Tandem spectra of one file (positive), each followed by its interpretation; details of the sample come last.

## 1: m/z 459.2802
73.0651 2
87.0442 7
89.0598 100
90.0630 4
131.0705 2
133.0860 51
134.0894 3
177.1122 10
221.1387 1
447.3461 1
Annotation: Likely decaethylene glycol, OCCOCCOCCOCCOCCOCCOCCOCCOCCOCCO (C20H42O11, [M+H]+). (p = 0.78). RT 1.9 min.
Annotated peaks: 177.1122 = C8H17O4+; 133.0860 = C6H13O3+; 89.0598 = C4H9O2+; 87.0442 = C4H7O2+
Candidates for C20H42O11 [M+H]+, with the chance of each: decaethylene glycol, OCCOCCOCCOCCOCCOCCOCCOCCOCCOCCO: 0.78; something else: 0.22

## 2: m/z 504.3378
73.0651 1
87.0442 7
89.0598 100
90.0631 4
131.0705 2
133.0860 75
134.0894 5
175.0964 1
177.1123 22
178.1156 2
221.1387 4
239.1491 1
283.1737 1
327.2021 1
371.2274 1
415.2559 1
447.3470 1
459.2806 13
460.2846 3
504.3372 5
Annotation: [M+NH4]+ of C22H46O11; best candidate, uncertain: CCOCCOCCOCCOCCOCCOCCOCCOCCOCCOCCO. (p = 0.64). RT 1.9 min.
Annotated peaks: 504.3372 = precursor; 459.2806 = C20H43O11+ loss of C2H7N; 177.1123 = C8H17O4+; 133.0860 = C6H13O3+; 89.0598 = C4H9O2+; 87.0442 = C4H7O2+
Candidates for C22H46O11 [M+NH4]+, with the chance of each: CCOCCOCCOCCOCCOCCOCCOCCOCCOCCOCCO: 0.64; OCCOCCOCCOCCOCCCCOCCOCCOCCOCCOCCO: 0.03; something else: 0.33

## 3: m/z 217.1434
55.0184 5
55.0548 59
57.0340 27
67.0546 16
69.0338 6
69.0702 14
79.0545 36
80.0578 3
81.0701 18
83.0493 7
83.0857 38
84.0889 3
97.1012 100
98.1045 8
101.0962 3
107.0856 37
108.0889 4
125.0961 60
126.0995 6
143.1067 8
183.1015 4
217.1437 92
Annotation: Tentatively the lipid MG 8:0;O (C11H22O5, [M+H-H2O]+). (p = 0.78). RT 2.0 min.
Annotated peaks: 217.1437 = precursor; 143.1067 = C8H15O2+ loss of C3H6O2; 125.0961 = C8H13O+ loss of C3H8O3; 107.0856 = C8H11+; 97.1012 = C7H13+; 83.0857 = C6H11+; 83.0493 = C5H7O+; 81.0701 = C6H9+; 79.0545 = C6H7+; 69.0702 = C5H9+; 69.0338 = C4H5O+; 67.0546 = C5H7+; 57.0340 = C3H5O+; 55.0548 = C4H7+; 55.0184 = C3H3O+

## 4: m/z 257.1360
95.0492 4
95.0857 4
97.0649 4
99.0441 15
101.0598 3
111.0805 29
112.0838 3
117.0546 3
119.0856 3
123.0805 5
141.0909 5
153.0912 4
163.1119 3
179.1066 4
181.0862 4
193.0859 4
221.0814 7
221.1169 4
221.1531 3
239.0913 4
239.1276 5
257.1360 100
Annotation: Ion C11H22NaO5+, likely [M+Na]+ of C11H22O5; structure open. This ion alone may not settle the call. (p = 0.79). RT 2.0 min.
Annotated peaks: 257.1360 = precursor; 179.1066 = C11H15O2+ loss of H7NaO3; 163.1119 = C11H15O+ loss of H7NaO4; 153.0912 = C9H13O2+; 141.0909 = C8H13O2+; 123.0805 = C8H11O+; 119.0856 = C9H11+; 117.0546 = C5H9O3+; 111.0805 = C7H11O+; 101.0598 = C5H9O2+; 99.0441 = C5H7O2+; 97.0649 = C6H9O+; 95.0857 = C7H11+; 95.0492 = C6H7O+

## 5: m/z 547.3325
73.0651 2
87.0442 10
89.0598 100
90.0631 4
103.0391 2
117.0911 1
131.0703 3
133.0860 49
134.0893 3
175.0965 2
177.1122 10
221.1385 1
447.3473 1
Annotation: Likely dodecaethylene glycol, OCCOCCOCCOCCOCCOCCOCCOCCOCCOCCOCCOCCO (C24H50O13, [M+H]+). (p = 0.84). RT 2.1 min.
Annotated peaks: 177.1122 = C8H17O4+; 133.0860 = C6H13O3+; 89.0598 = C4H9O2+; 87.0442 = C4H7O2+
Candidates for C24H50O13 [M+H]+, with the chance of each: dodecaethylene glycol, OCCOCCOCCOCCOCCOCCOCCOCCOCCOCCOCCOCCO: 0.84; something else: 0.16

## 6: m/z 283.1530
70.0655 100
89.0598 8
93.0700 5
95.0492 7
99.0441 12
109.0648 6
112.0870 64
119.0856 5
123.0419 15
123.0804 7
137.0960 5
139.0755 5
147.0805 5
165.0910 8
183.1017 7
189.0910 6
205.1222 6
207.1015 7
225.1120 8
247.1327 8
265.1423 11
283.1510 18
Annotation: Precursor loses H2O to 265.1423. Fragments with one fitting formula: 89.0598 C4H9O2+, 70.0655 C4H8N+. Often a marker: 70.0655 (proline immonium); isomers are possible. RT 2.1 min.

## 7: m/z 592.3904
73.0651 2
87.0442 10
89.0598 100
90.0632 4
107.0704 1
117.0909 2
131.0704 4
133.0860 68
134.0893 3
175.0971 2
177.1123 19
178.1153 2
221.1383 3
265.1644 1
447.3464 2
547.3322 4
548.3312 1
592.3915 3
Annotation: Ion C26H58NO13+, likely [M+NH4]+ of C26H54O13; structure open. Likely class: Organooxygen compounds. (p = 0.77). RT 2.1 min.
Annotated peaks: 592.3915 = precursor; 547.3322 = C24H51O13+ loss of C2H7N; 177.1123 = C8H17O4+; 133.0860 = C6H13O3+; 131.0704 = C6H11O3+; 89.0598 = C4H9O2+; 87.0442 = C4H7O2+
Candidates for C26H54O13 [M+NH4]+, with the chance of each: CCOCCOCCOCCOCCOCCOCCOCCOCCOCCOCCOCCOCCO: 0.43; OCCOCCOCCOCCOCCOCCCCOCCOCCOCCOCCOCCOCCO: 0.05; something else: 0.52

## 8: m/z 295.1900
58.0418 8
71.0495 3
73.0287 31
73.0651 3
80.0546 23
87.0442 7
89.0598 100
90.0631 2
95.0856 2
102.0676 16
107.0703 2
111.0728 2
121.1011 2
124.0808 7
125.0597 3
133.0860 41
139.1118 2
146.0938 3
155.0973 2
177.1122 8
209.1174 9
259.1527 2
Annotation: Ion formula C17H27O4+; adduct and structure open. A better scan would help confirm this. (p = 0.93). RT 2.1 min.
Annotated peaks: 209.1174 = C12H17O3+ loss of C5H10O; 87.0442 = C4H7O2+; 73.0287 = C3H5O2+

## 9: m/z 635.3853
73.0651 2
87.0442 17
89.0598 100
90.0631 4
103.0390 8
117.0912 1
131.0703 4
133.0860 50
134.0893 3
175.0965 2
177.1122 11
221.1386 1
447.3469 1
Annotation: Likely HO-PEG14-OH, OCCOCCOCCOCCOCCOCCOCCOCCOCCOCCOCCOCCOCCOCCO (C28H58O15, [M+H]+). (p = 0.83). RT 2.2 min.
Annotated peaks: 177.1122 = C8H17O4+; 133.0860 = C6H13O3+; 131.0703 = C6H11O3+; 103.0390 = C4H7O3+; 89.0598 = C4H9O2+; 87.0442 = C4H7O2+
Candidates for C28H58O15 [M+H]+, with the chance of each: HO-PEG14-OH, OCCOCCOCCOCCOCCOCCOCCOCCOCCOCCOCCOCCOCCOCCO: 0.83; something else: 0.17

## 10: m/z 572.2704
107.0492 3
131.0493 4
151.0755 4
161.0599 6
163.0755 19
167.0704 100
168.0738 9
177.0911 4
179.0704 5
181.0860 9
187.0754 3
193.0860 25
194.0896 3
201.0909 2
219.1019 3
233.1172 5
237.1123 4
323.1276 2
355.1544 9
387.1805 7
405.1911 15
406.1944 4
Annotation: Tentatively Ssioriside, COc1cc(CC(CO)C(COC2OCC(O)C(O)C2O)Cc2cc(OC)c(O)c(OC)c2)cc(OC)c1O or a related isomer (C27H38O12, [M+NH4]+). (p = 0.69). RT 2.2 min.
Annotated peaks: 405.1911 = C22H29O7+; 233.1172 = C14H17O3+; 193.0860 = C11H13O3+; 181.0860 = C10H13O3+; 179.0704 = C10H11O3+; 167.0704 = C9H11O3+; 163.0755 = C10H11O2+; 161.0599 = C10H9O2+; 151.0755 = C9H11O2+; 131.0493 = C9H7O+
Candidates for C27H38O12 [M+NH4]+, with the chance of each: Ssioriside, COc1cc(CC(CO)C(COC2OCC(O)C(O)C2O)Cc2cc(OC)c(O)c(OC)c2)cc(OC)c1O: 0.69; something else: 0.31

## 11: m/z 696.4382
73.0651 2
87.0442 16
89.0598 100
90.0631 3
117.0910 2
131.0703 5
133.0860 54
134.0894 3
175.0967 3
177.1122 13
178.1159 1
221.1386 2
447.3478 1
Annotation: Likely HO-PEG15-OH, OCCOCCOCCOCCOCCOCCOCCOCCOCCOCCOCCOCCOCCOCCOCCO (C30H62O16, [M+NH4]+). (p = 0.89). RT 2.2 min.
Annotated peaks: 177.1122 = C8H17O4+; 133.0860 = C6H13O3+; 131.0703 = C6H11O3+; 89.0598 = C4H9O2+; 87.0442 = C4H7O2+
Candidates for C30H62O16 [M+NH4]+, with the chance of each: HO-PEG15-OH, OCCOCCOCCOCCOCCOCCOCCOCCOCCOCCOCCOCCOCCOCCOCCO: 0.89; something else: 0.11

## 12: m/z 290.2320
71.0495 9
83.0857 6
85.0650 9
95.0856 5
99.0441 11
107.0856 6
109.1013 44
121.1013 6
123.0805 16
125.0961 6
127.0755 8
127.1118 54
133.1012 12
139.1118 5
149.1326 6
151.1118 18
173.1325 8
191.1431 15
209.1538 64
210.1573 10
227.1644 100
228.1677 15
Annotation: Ion C15H32NO4+, likely [M+NH4]+ of C15H28O4; structure open. (p = 0.85). RT 2.2 min.
Annotated peaks: 227.1644 = C13H23O3+ loss of C2H9NO; 209.1538 = C13H21O2+ loss of C2H11NO2; 191.1431 = C13H19O+ loss of C2H13NO3; 173.1325 = C13H17+; 151.1118 = C10H15O+; 149.1326 = C11H17+; 139.1118 = C9H15O+; 133.1012 = C10H13+; 127.1118 = C8H15O+; 127.0755 = C7H11O2+; 125.0961 = C8H13O+; 123.0805 = C8H11O+; 109.1013 = C8H13+; 107.0856 = C8H11+; 99.0441 = C5H7O2+; 95.0856 = C7H11+; 85.0650 = C5H9O+; 83.0857 = C6H11+; 71.0495 = C4H7O+

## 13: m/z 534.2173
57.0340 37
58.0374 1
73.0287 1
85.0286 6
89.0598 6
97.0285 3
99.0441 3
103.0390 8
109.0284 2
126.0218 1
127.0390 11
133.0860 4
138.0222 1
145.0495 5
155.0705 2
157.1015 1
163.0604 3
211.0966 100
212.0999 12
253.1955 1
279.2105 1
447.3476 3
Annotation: Ion C23H36NO13+, likely [M+NH4]+ of C23H32O13; structure open. (p = 0.89). RT 2.2 min.
Annotated peaks: 211.0966 = C11H15O4+; 145.0495 = C6H9O4+; 127.0390 = C6H7O3+; 103.0390 = C4H7O3+; 89.0598 = C4H9O2+; 85.0286 = C4H5O2+; 57.0340 = C3H5O+

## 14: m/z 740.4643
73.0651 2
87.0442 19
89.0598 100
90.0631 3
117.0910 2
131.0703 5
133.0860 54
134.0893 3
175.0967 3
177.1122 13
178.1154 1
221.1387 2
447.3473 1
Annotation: Likely HO-PEG16-OH, OCCOCCOCCOCCOCCOCCOCCOCCOCCOCCOCCOCCOCCOCCOCCOCCO (C32H66O17, [M+NH4]+). (p = 0.84). RT 2.2 min.
Annotated peaks: 177.1122 = C8H17O4+; 133.0860 = C6H13O3+; 131.0703 = C6H11O3+; 89.0598 = C4H9O2+; 87.0442 = C4H7O2+
Candidates for C32H66O17 [M+NH4]+, with the chance of each: HO-PEG16-OH, OCCOCCOCCOCCOCCOCCOCCOCCOCCOCCOCCOCCOCCOCCOCCOCCO: 0.84; something else: 0.16

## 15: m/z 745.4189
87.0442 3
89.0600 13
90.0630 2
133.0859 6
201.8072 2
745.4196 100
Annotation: [M+Na]+ of C32H66O17; best candidate, uncertain: HO-PEG16-OH, OCCOCCOCCOCCOCCOCCOCCOCCOCCOCCOCCOCCOCCOCCOCCOCCO. Likely class: Organooxygen compounds. (p = 0.61). RT 2.2 min.
Annotated peaks: 745.4196 = precursor; 133.0859 = C6H13O3+; 89.0600 = C4H9O2+; 87.0442 = C4H7O2+
Candidates for C32H66O17 [M+Na]+, with the chance of each: HO-PEG16-OH, OCCOCCOCCOCCOCCOCCOCCOCCOCCOCCOCCOCCOCCOCCOCCOCCO: 0.61; CCOC(O)COCCOCCOCCOCCOCCOCCOCCOCCOCCOCCOCCOCCOCCOCCO: 0.05; something else: 0.34

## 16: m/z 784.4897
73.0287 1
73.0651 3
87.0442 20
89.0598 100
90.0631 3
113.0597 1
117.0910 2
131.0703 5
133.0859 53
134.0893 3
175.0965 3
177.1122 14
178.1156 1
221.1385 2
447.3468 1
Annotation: Likely HO-PEG17-OH, OCCOCCOCCOCCOCCOCCOCCOCCOCCOCCOCCOCCOCCOCCOCCOCCOCCO (C34H70O18, [M+NH4]+). (p = 0.87). RT 2.3 min.
Annotated peaks: 177.1122 = C8H17O4+; 133.0859 = C6H13O3+; 131.0703 = C6H11O3+; 89.0598 = C4H9O2+; 87.0442 = C4H7O2+
Candidates for C34H70O18 [M+NH4]+, with the chance of each: HO-PEG17-OH, OCCOCCOCCOCCOCCOCCOCCOCCOCCOCCOCCOCCOCCOCCOCCOCCOCCO: 0.87; something else: 0.13

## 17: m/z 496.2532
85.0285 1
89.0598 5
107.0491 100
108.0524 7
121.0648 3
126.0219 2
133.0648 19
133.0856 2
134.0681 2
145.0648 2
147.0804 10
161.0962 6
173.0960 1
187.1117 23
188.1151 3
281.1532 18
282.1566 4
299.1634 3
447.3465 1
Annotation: Tentatively OCC1OC(OC(CCc2ccc(O)cc2)CC(O)CCc2ccc(O)cc2)C(O)C(O)C1O or a related isomer (C25H34O9, [M+NH4]+). (p = 0.52). RT 2.3 min.
Annotated peaks: 187.1117 = C13H15O+; 161.0962 = C11H13O+; 147.0804 = C10H11O+; 133.0648 = C9H9O+; 107.0491 = C7H7O+; 89.0598 = C4H9O2+
Candidates for C25H34O9 [M+NH4]+, with the chance of each: OCC1OC(OC(CCc2ccc(O)cc2)CC(O)CCc2ccc(O)cc2)C(O)C(O)C1O: 0.52; OCC1OC(OC(CCc2ccc(O)cc2)C(O)CCCc2ccc(O)cc2)C(O)C(O)C1O: 0.06; something else: 0.42

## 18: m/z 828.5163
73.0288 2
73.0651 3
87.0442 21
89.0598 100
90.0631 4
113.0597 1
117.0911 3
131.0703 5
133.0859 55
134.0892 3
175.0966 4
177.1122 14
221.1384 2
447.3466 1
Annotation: Likely OCCOCCOCCOCCOCCOCCOCCOCCOCCOCCOCCOCCOCCOCCOCCOCCOCCOCCO (C36H74O19, [M+NH4]+). Likely class: Organooxygen compounds. (p = 0.70). RT 2.3 min.
Annotated peaks: 177.1122 = C8H17O4+; 133.0859 = C6H13O3+; 131.0703 = C6H11O3+; 89.0598 = C4H9O2+; 87.0442 = C4H7O2+
Candidates for C36H74O19 [M+NH4]+, with the chance of each: OCCOCCOCCOCCOCCOCCOCCOCCOCCOCCOCCOCCOCCOCCOCCOCCOCCOCCO: 0.70; something else: 0.30

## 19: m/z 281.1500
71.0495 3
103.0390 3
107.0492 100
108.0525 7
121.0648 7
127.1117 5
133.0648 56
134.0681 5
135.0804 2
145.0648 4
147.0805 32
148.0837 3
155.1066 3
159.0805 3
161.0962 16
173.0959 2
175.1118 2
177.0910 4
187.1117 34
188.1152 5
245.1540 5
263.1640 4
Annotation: Formula candidates: C14H21N2O4+, score 0.52. Top candidate: [M+H]+ of C14H20N2O4. Under C14H21N2O4+: main product ions: 187.1117 C13H15O+, 161.0962 C11H13O+, 147.0805 C10H11O+, 145.0648 C10H9O+, 133.0648 C9H9O+, 127.1117 C8H15O+, 121.0648 C8H9O+, 107.0492 C7H7O+. RT 2.3 min.

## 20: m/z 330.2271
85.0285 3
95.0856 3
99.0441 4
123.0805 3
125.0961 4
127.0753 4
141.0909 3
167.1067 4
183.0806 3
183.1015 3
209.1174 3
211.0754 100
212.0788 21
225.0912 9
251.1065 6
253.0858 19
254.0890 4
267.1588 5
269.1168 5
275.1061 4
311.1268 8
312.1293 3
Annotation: Ion formula C17H32NO5+; adduct and structure open. A better scan would help confirm this. Much of the strong signal is not assigned to this ion. RT 2.4 min.

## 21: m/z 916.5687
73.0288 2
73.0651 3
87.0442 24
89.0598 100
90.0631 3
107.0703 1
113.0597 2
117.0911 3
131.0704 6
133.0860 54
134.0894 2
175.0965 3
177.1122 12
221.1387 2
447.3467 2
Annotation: Likely OCCOCCOCCOCCOCCOCCOCCOCCOCCOCCOCCOCCOCCOCCOCCOCCOCCOCCOCCOCCO (C40H82O21, [M+NH4]+). (p = 0.77). RT 2.4 min.
Annotated peaks: 177.1122 = C8H17O4+; 133.0860 = C6H13O3+; 131.0704 = C6H11O3+; 89.0598 = C4H9O2+; 87.0442 = C4H7O2+
Candidates for C40H82O21 [M+NH4]+, with the chance of each: OCCOCCOCCOCCOCCOCCOCCOCCOCCOCCOCCOCCOCCOCCOCCOCCOCCOCCOCCOCCO: 0.77; something else: 0.23

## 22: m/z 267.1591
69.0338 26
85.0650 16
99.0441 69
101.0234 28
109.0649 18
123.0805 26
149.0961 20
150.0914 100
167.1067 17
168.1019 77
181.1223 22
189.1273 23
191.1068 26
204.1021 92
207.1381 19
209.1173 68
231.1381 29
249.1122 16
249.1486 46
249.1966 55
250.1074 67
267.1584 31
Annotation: Ion formula C15H23O4+; adduct and structure open. (p = 1.00). RT 2.4 min.
Annotated peaks: 267.1584 = precursor; 249.1486 = C15H21O3+ loss of H2O; 231.1381 = C15H19O2+ loss of 2 H2O; 209.1173 = C12H17O3+ loss of C3H6O; 207.1381 = C13H19O2+ loss of C2H4O2; 191.1068 = C12H15O2+ loss of C3H8O2; 189.1273 = C13H17O+ loss of C2H6O3; 181.1223 = C11H17O2+ loss of C4H6O2; 167.1067 = C10H15O2+; 149.0961 = C10H13O+; 123.0805 = C8H11O+; 109.0649 = C7H9O+; 101.0234 = C4H5O3+; 99.0441 = C5H7O2+; 85.0650 = C5H9O+; 69.0338 = C4H5O+

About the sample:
Organism or sample type: Homo sapiens
Acquired on: Q Exactive
Sample metadata: method: C18 reverse phase, positive ESI, Q Exactive; extract: ethanol-water (9:1); material: feces; time: day 4
Tags: SEED, untargeted metabolomics, fecal
MassIVE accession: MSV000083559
